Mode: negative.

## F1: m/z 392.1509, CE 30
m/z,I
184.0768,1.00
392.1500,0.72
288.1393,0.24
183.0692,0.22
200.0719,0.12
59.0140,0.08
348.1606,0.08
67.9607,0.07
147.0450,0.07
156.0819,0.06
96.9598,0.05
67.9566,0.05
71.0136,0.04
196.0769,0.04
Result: Ion formula probably C23H22NO5-. Confidence 0.73. Eluted at 11.5 min.
Fragment ions: m/z 392.1500 precursor; m/z 348.1606 C22H22NO3- (CO2 lost); m/z 288.1393 C20H18NO-; m/z 200.0719 C12H10NO2-; m/z 196.0769 C13H10NO-; m/z 184.0768 C12H10NO-; m/z 183.0692 C12H9NO-•; m/z 156.0819 C11H10N-; m/z 147.0450 C9H7O2-; m/z 71.0136 C3H3O2-; m/z 59.0140 C2H3O2-

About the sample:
Mass spectrometer: Thermo Scientific Q Exactive Plus
MassIVE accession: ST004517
